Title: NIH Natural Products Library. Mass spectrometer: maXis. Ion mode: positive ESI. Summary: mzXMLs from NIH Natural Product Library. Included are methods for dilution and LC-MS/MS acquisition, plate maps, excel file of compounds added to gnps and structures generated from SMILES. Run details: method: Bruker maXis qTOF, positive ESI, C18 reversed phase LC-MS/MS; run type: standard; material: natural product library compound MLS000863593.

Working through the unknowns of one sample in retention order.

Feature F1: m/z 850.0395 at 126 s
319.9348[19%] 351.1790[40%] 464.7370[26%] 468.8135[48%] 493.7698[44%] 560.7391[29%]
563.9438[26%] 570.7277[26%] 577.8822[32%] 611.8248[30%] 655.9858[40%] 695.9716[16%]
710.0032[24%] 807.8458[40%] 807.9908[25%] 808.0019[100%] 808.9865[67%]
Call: Losses from the precursor: C3H6 to 808.0019, C3H6 to 807.9908. No confident formula. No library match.

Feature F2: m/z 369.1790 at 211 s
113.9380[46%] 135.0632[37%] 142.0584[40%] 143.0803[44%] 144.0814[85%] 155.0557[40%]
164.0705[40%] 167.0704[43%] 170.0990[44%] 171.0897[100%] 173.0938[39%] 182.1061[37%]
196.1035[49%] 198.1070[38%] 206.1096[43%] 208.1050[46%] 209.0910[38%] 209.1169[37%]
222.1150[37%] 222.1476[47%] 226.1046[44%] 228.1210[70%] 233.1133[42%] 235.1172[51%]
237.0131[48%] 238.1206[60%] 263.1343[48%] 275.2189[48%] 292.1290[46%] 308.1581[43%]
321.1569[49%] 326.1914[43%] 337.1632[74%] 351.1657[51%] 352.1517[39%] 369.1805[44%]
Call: Ion formula probably C21H25N2O4+. A better scan would help confirm this.

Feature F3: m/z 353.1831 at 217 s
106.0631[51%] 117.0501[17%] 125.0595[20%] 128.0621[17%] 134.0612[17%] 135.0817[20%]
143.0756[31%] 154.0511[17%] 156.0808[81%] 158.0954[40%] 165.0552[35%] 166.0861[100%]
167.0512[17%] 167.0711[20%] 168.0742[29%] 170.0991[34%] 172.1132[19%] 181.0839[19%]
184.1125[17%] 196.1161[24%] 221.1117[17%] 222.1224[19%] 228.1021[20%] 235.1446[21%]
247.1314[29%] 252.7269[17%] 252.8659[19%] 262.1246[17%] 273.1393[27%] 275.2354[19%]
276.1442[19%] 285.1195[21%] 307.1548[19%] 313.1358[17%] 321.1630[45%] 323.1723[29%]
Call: Losses from the precursor: CH2O to 323.1723, C5H8 to 285.1195. No confident formula. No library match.

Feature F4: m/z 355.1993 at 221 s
119.0939[8%] 130.0610[10%] 130.0814[8%] 140.1098[18%] 143.0695[7%][C7H11O3+] 144.0812[11%][C10H10N+]
155.8697[8%] 158.0540[8%] 158.0991[9%] 165.0517[15%] 166.0600[8%] 168.0831[8%][C12H10N+]
170.0938[13%] 178.0173[8%] 181.0906[8%] 195.0961[8%] 196.0729[13%] 208.1119[11%][C15H14N+]
209.0219[9%] 212.1171[8%] 220.0807[8%] 222.1213[13%] 227.7987[9%] 232.0965[9%][C13H14NO3+]
235.1325[8%][C14H19O3+] 266.1498[11%] 292.1325[10%][C19H18NO2+] 294.1544[9%] 295.1792[24%][C19H23N2O+] 297.1957[8%][C19H25N2O+]
310.1669[9%] 321.1577[8%][C20H21N2O2+] 323.1754[100%][C20H23N2O2+] 324.1794[36%] 324.2855[8%] 355.1988[16%][C21H27N2O3+ (precursor)]
Call: Ion formula probably C21H27N2O3+.

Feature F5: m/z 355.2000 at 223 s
107.0844[16%][C8H11+] 109.0624[19%][C2H9N2O3+] 110.0562[18%] 116.1432[18%][C7H18N+] 119.0874[22%][C9H11+] 122.0382[19%]
140.1045[21%] 145.9251[16%] 147.8670[17%] 165.0568[77%][C9H9O3+] 167.0772[15%] 168.0898[16%]
178.9746[20%] 183.0919[15%][C12H11N2+] 185.0997[16%] 189.0825[18%] 194.0999[30%] 209.1169[17%][C12H17O3+]
210.1082[18%] 214.0909[18%] 221.1017[29%] 225.1368[18%] 225.9700[16%] 247.0794[16%]
250.1140[16%] 251.1349[25%] 264.1379[19%][C18H18NO+] 265.1269[15%] 295.1764[29%] 296.1810[25%]
321.1602[16%][C20H21N2O2+] 322.1422[18%] 322.9571[17%] 323.1757[100%][C20H23N2O2+] 324.1742[31%] 353.1847[16%]
Call: Ion formula probably C21H27N2O3+.

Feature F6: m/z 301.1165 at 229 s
100.9006[47%] 106.0673[30%][C7H8N+] 120.0440[100%][C7H6NO+] 121.1203[10%] 125.0573[30%][C2H9N2O4+] 134.0583[69%]
162.0538[93%][C9H8NO2+] 164.9717[25%] 165.9882[36%] 167.9169[45%] 180.0647[24%][C9H10NO3+] 204.0820[47%][C15H10N+]
242.1982[42%] 246.0855[21%] 299.0618[32%]
Call: Ion formula probably C16H17N2O4+.

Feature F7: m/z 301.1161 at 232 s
106.0673[14%] 112.0108[9%] 116.9171[6%] 119.0982[13%] 120.0451[100%][C7H6NO+ from *C(=O)Nc1ccccc1] 121.0480[26%]
121.9914[9%] 122.0596[21%][C7H8NO+ from *C(=O)Nc1ccccc1] 122.0925[11%] 129.8613[3%] 134.0600[42%][C8H8NO+] 140.9197[12%]
144.0485[10%] 148.9337[11%] 151.1132[11%] 153.9893[10%] 162.0567[25%][C9H8NO2+] 165.0586[9%]
172.0428[7%] 180.0656[31%][C9H10NO3+ from *C(O)C(O)C(=O)Nc1ccccc1] 181.0574[13%] 181.0762[15%][C12H9N2+] 182.1195[14%] 247.1294[5%]
288.0577[13%]
Call: [M+H]+ of C16H16N2O4, probably 2,3-dihydroxy-N,N'-diphenylbutanediamide, O=C(Nc1ccccc1)C(O)C(O)C(=O)Nc1ccccc1.
Chance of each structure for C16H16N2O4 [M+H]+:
- 2,3-dihydroxy-N,N'-diphenylbutanediamide, O=C(Nc1ccccc1)C(O)C(O)C(=O)Nc1ccccc1, p=0.83
- other, p=0.17

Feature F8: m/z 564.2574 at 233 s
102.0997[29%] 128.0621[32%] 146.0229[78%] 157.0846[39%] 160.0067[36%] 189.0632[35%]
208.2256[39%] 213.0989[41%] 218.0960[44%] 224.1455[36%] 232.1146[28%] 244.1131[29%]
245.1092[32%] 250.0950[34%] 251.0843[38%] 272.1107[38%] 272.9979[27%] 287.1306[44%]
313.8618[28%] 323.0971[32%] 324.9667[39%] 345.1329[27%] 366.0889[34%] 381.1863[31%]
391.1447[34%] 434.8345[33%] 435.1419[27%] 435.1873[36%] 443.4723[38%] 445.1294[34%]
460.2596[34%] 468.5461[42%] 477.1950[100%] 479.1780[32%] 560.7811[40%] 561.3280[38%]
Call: Formula candidates: C32H38NO8+ (score 0.11, explains 67%); C25H43NO11P+ (score 0.08, explains 71%). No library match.

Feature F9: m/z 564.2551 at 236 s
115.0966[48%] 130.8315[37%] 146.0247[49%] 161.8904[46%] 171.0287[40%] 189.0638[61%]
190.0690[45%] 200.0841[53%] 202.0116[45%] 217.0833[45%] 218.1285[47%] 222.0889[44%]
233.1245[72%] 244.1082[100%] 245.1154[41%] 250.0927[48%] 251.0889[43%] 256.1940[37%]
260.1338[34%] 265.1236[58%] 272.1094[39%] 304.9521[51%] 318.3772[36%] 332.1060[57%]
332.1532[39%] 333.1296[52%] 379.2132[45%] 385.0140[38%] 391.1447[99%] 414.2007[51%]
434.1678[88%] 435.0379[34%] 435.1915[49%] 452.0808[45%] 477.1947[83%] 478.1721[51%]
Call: Formula candidates: C25H43NO11P+ (score 0.18, explains 91%). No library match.

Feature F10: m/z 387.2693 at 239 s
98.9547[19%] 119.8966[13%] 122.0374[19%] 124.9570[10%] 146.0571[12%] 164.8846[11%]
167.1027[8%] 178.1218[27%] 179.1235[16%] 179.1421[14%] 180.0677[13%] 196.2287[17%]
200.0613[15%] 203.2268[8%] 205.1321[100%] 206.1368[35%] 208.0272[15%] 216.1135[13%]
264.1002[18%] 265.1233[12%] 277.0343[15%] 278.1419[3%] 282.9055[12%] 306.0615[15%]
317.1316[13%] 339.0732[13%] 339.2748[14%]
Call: Ion formula C20H36N4NaO2+; adduct and structure open. A better scan would help confirm this.

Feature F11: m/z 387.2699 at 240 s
96.0403[10%] 98.9726[11%] 111.9244[8%] 143.1112[10%] 165.0615[13%] 178.1214[37%]
184.0936[13%] 186.1137[14%] 191.0223[8%] 193.0882[10%] 194.9151[12%] 205.1316[100%][C10H18N2NaO+]
206.1342[8%] 207.1356[16%] 245.0219[12%] 256.0665[12%] 259.7327[12%] 275.9887[14%]
277.0246[13%] 367.6633[13%] 372.1919[12%] 385.3382[11%]
Call: Ion formula probably C20H36N4NaO2+. A better scan would help confirm this.

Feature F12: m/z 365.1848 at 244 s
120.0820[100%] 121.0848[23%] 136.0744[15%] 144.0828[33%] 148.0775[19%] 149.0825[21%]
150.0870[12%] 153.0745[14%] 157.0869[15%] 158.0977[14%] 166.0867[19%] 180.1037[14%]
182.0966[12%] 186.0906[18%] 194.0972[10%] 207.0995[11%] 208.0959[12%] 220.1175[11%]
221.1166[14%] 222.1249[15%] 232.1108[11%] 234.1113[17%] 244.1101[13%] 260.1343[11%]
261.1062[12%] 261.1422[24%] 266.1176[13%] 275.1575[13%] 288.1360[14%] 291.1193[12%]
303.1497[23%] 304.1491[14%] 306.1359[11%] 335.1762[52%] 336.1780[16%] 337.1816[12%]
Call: Losses from the precursor: CH2O to 335.1762. Formula candidates: C22H25N2O3+ (score 0.61, explains 92%). The first would be C22H24N2O3 as [M+H]+. Under C22H25N2O3+: main product ions: 335.1762 C21H23N2O2+, 303.1497 C20H19N2O+, 288.1360 C20H18NO+, 275.1575 C19H19N2+, 266.1176 C17H16NO2+, 261.1422 C18H17N2+, 234.1113 C13H16NO3+, 232.1108 C17H14N+, 221.1166 C13H17O3+, 208.0959 C11H14NO3+, 194.0972 C14H12N+, 186.0906 C12H12NO+, 182.0966 C13H12N+, 180.1037 C10H14NO2+, 166.0867 C9H12NO2+, 158.0977 C11H12N+, 157.0869 C8H13O3+, 148.0775 C9H10NO+, 144.0828 C10H10N+, 136.0744 C8H10NO+, 120.0820 C8H10N+. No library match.

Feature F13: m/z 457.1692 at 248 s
110.0748[16%] 123.0510[18%] 132.0398[15%] 136.9106[17%] 156.0385[13%] 170.0591[8%]
181.8401[8%] 198.8976[10%] 211.0841[79%][C11H12N2NaO+] 211.1883[7%] 213.0974[10%] 218.0108[7%]
227.0451[13%] 230.0872[7%] 233.1040[13%][C14H14N2Na+] 233.1283[9%] 236.9149[14%] 254.1008[26%]
255.1086[30%] 256.1205[12%][C12H18NO5+] 262.7790[10%] 263.1211[18%][C17H15N2O+] 286.0881[22%] 295.2121[11%]
324.8553[10%] 331.1162[12%] 361.8544[13%] 393.8391[9%] 400.0209[14%] 403.2119[10%]
419.1162[12%] 423.7455[11%] 435.1953[11%] 442.1568[9%] 453.2915[15%] 457.1738[100%][C25H26N2NaO5+ (precursor)]
Call: [M+Na]+ of C25H26N2O5; a weak lead is CCc1cc(=O)oc2c(C)c(OCC(=O)N3CC4CC(C3)c3cccc(=O)n3C4)ccc12 or something close to it. Class: Lupin alkaloids. This ion alone may not settle the call.

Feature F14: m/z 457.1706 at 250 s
110.8674[4%] 120.0580[4%] 131.0317[4%][C3H8NaO4+] 167.7956[4%] 168.0387[5%] 171.0677[6%]
184.1017[4%] 210.9166[5%] 211.0857[28%] 212.0853[14%] 213.0910[4%] 213.1162[5%]
224.0143[6%] 227.0692[5%] 229.1011[5%] 239.0951[4%] 243.0847[4%] 246.1322[4%]
253.0370[4%] 254.1051[6%][C12H16NO5+] 255.1085[12%] 261.1941[7%] 262.0408[5%] 264.0292[4%]
285.1392[4%] 287.0990[4%][C13H16N2NaO4+] 335.1159[5%] 353.1545[5%] 355.7588[4%] 357.0438[5%]
409.0238[4%] 423.4466[4%] 436.1925[4%] 454.1553[6%] 454.6608[5%] 457.1772[100%][C25H26N2NaO5+ (precursor)]
Call: [M+Na]+ of C25H26N2O5; a weak lead is CCc1cc(=O)oc2c(C)c(OCC(=O)N3CC4CC(C3)c3cccc(=O)n3C4)ccc12 or something close to it. This ion alone may not settle the call.

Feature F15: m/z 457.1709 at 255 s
110.0686[5%] 131.0334[4%] 132.0504[4%] 155.9516[4%] 157.0447[6%] 159.9588[4%]
168.0437[9%] 178.0128[6%] 186.0241[4%] 189.1051[6%] 196.0332[5%] 210.0705[5%]
211.0852[53%] 212.0674[5%][C11H11NNaO2+] 212.0868[8%] 213.1009[4%] 217.0832[4%] 218.0726[6%]
229.0981[4%] 230.0783[5%][C11H13NNaO3+] 237.0651[5%] 241.0812[5%] 246.0667[5%] 248.0834[5%]
255.1055[7%] 266.0836[4%][C16H12NO3+] 286.0965[14%] 287.1193[4%] 295.1302[4%] 310.0896[6%]
332.1240[4%][C19H19NNaO3+] 349.6921[4%] 385.0998[4%] 406.8331[4%] 435.1996[10%] 457.1752[100%][C25H26N2NaO5+ (precursor)]
Call: [M+Na]+ of C25H26N2O5; a weak lead is CCc1cc(=O)oc2c(C)c(OCC(=O)N3CC4CC(C3)c3cccc(=O)n3C4)ccc12 or something close to it. This ion alone may not settle the call.

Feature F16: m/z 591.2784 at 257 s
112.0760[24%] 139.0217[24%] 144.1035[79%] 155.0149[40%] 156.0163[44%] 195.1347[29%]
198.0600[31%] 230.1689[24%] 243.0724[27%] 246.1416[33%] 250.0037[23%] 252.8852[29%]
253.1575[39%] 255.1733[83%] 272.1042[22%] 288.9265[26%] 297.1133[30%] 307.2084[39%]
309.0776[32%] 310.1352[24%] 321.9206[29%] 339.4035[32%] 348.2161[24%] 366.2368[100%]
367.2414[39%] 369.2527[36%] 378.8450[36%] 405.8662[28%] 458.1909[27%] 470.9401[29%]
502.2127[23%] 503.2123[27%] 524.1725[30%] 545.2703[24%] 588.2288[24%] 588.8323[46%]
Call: Formula candidates: C32H39N4O7+ (score 0.10, explains 69%). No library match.
